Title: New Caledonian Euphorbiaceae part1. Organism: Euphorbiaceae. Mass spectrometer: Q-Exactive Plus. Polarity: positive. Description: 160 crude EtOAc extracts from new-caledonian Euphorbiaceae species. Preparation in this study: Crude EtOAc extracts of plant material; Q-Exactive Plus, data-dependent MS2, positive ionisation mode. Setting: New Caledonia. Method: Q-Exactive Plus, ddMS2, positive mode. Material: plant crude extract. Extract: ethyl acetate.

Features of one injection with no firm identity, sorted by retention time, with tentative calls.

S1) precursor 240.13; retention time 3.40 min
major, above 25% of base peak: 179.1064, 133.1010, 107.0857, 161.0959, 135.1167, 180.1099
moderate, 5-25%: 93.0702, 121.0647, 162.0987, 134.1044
No formula scored well. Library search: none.

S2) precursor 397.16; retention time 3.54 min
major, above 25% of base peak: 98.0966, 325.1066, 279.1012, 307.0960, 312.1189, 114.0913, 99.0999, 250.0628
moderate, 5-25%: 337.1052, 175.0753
Fragments with one fitting formula: 114.0913 C6H12NO+, 98.0966 C6H12N+. No formula scored well. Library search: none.

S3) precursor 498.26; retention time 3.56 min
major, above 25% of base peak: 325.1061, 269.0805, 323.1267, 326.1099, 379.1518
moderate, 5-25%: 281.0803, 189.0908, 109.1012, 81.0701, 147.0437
Fragments with one fitting formula: 109.1012 C8H13+, 81.0701 C6H9+. No formula scored well. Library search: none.

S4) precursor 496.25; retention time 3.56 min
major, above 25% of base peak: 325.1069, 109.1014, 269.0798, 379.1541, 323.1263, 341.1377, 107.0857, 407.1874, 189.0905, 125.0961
Fragments with one fitting formula: 125.0961 C8H13O+, 109.1014 C8H13+, 107.0857 C8H11+. No formula scored well. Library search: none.

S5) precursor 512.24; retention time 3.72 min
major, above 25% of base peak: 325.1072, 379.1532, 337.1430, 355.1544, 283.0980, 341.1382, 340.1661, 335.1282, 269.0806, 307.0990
No formula scored well. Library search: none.

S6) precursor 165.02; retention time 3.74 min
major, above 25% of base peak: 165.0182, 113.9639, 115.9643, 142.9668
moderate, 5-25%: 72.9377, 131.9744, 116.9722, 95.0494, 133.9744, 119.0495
Reads as inorganic or metal-containing ion.

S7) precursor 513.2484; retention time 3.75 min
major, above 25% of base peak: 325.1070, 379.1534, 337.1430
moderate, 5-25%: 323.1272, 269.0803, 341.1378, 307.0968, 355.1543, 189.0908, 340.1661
No formula scored well. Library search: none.

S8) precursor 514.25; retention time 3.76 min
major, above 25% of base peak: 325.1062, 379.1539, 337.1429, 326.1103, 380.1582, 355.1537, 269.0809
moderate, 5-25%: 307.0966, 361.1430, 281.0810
No formula scored well. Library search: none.

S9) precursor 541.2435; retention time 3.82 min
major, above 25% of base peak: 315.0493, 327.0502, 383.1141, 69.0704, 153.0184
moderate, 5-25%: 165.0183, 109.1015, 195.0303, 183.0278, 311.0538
Fragments with one fitting formula: 109.1015 C8H13+, 69.0704 C5H9+. No formula scored well. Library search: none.

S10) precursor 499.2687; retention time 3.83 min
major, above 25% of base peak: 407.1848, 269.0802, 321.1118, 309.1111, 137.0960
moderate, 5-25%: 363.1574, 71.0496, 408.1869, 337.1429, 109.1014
Fragments with one fitting formula: 137.0960 C9H13O+, 109.1014 C8H13+, 71.0496 C4H7O+. No formula scored well. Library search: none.

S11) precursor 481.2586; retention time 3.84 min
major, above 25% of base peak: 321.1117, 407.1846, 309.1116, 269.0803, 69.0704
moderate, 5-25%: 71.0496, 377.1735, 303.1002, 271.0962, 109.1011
Fragments with one fitting formula: 109.1011 C8H13+, 71.0496 C4H7O+, 69.0704 C5H9+. No formula scored well. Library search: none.

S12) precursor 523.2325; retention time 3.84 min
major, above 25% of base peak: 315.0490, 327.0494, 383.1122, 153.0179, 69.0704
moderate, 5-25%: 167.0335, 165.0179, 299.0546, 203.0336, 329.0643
Fragments with one fitting formula: 69.0704 C5H9+. No formula scored well. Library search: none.

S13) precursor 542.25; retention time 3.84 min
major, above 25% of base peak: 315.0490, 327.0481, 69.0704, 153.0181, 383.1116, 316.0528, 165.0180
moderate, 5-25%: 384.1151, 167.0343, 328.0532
Fragments with one fitting formula: 69.0704 C5H9+. No formula scored well. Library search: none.

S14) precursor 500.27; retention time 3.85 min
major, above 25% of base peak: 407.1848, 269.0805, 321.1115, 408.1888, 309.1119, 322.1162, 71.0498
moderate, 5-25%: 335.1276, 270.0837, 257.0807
Fragments with one fitting formula: 71.0498 C4H7O+. No formula scored well. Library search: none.

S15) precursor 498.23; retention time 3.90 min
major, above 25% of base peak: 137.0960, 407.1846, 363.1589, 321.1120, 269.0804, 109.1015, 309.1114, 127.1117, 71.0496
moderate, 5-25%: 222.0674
Fragments with one fitting formula: 137.0960 C9H13O+, 127.1117 C8H15O+, 109.1015 C8H13+, 71.0496 C4H7O+. No formula scored well. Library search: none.

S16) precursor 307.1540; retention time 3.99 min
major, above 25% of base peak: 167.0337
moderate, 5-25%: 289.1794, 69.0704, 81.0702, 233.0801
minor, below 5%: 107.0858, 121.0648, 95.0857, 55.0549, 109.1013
Fragments with one fitting formula: 81.0702 C6H9+, 69.0704 C5H9+. No formula scored well. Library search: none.

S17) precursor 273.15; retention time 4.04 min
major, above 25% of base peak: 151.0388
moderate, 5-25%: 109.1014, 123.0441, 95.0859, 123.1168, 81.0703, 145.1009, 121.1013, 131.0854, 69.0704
Fragments with one fitting formula: 151.0388 C8H7O3+, 145.1009 C11H13+, 131.0854 C10H11+, 123.1168 C9H15+, 123.0441 C7H7O2+, 109.1014 C8H13+, 95.0859 C7H11+, 81.0703 C6H9+, 69.0704 C5H9+. No formula scored well. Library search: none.

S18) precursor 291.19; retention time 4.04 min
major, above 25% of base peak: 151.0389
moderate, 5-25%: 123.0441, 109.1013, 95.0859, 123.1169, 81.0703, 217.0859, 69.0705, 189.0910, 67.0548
Fragments with one fitting formula: 123.1169 C9H15+, 109.1013 C8H13+, 95.0859 C7H11+, 81.0703 C6H9+, 69.0705 C5H9+, 67.0548 C5H7+. No formula scored well. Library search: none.

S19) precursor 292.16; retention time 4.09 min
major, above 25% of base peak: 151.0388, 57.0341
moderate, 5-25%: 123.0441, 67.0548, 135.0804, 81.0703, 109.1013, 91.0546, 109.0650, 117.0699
Fragments with one fitting formula: 91.0546 C7H7+, 81.0703 C6H9+, 67.0548 C5H7+. Often a marker: 91.0546 (benzyl or tropylium); isomers are possible. No formula scored well. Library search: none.

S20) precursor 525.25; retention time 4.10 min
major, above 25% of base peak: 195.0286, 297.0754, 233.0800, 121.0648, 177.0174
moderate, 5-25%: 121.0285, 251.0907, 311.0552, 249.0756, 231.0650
Fragments with one fitting formula: 121.0648 C8H9O+. No formula scored well. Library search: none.

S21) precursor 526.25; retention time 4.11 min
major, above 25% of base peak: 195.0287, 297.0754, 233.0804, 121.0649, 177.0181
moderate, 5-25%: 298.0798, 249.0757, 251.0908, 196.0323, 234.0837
Ion formula probably C30H37O8+. The selected precursor is its M+1 isotope peak.

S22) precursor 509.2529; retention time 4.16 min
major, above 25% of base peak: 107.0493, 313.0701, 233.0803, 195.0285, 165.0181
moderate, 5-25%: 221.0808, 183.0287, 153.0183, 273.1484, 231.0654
Fragments with one fitting formula: 107.0493 C7H7O+. No formula scored well. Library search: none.

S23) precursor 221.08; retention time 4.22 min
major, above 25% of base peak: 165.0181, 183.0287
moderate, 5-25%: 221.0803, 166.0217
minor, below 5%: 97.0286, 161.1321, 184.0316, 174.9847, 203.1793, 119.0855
Fragments with one fitting formula: 165.0181 C8H5O4+. No formula scored well. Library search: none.

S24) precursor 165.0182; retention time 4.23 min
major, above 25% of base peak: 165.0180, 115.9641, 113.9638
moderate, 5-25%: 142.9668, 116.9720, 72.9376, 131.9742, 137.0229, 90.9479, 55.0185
No formula scored well. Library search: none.

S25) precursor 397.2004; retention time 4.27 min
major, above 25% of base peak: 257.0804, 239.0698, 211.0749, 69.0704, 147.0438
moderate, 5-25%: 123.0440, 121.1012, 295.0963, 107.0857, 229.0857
Fragments with one fitting formula: 123.0440 C7H7O2+, 107.0857 C8H11+, 69.0704 C5H9+. No formula scored well. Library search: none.

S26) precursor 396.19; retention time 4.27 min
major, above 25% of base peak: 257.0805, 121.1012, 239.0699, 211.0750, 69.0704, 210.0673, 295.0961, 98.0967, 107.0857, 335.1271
Fragments with one fitting formula: 107.0857 C8H11+, 98.0967 C6H12N+, 69.0704 C5H9+. No formula scored well. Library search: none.

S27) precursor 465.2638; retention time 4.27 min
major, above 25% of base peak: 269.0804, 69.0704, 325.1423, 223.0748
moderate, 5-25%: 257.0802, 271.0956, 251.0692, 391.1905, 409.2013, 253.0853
Fragments with one fitting formula: 69.0704 C5H9+. No formula scored well. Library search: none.

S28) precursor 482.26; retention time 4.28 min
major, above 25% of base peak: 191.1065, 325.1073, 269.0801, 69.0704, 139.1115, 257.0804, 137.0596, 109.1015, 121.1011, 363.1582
Fragments with one fitting formula: 139.1115 C9H15O+, 109.1015 C8H13+, 69.0704 C5H9+. No formula scored well. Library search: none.

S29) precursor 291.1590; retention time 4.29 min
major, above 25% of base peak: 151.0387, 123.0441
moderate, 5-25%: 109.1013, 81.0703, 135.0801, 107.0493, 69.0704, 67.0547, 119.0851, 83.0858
Fragments with one fitting formula: 151.0387 C8H7O3+, 123.0441 C7H7O2+, 119.0851 C9H11+, 109.1013 C8H13+, 107.0493 C7H7O+, 83.0858 C6H11+, 81.0703 C6H9+, 69.0704 C5H9+, 67.0547 C5H7+. No formula scored well. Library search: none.

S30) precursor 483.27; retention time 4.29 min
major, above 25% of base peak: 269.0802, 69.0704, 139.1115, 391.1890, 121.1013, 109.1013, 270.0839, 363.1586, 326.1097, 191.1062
Fragments with one fitting formula: 139.1115 C9H15O+, 109.1013 C8H13+, 69.0704 C5H9+. No formula scored well. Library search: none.
